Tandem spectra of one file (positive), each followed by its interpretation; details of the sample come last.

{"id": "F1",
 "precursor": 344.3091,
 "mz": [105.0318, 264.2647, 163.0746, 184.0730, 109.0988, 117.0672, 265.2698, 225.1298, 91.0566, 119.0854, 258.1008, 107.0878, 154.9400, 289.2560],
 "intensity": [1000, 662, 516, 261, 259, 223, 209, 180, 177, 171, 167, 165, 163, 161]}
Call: Fragments with one fitting formula: 119.0854 C9H11+. No confident formula. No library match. Observed at 6.8 min.

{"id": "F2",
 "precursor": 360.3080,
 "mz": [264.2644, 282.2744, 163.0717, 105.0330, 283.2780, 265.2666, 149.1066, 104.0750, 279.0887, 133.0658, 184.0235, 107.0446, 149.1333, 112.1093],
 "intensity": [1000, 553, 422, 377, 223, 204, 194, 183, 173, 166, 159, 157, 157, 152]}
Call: Best ion formula, uncertain: C20H42NO4+. Some main peaks are unassigned, so the spectrum may be mixed. Observed at 6.8 min.

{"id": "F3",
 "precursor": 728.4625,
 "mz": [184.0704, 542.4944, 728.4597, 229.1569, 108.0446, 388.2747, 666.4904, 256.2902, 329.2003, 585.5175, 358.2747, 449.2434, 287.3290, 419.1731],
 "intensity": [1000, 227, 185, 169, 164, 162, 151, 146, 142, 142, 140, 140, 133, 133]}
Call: Fragments with one fitting formula: 108.0446 C6H6NO+. No confident formula. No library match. Observed at 7.1 min.

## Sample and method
Sample origin: Homo sapiens
Acquired on: maXis
Run details: material: cystic fibrosis sputum; clinical group: cystic fibrosis; dose: pH 7.5; treatment: culture in medium at set pH
Study: WinCF pH Experiment Dec 2015
Keywords: Cystic Fibrosis
Repository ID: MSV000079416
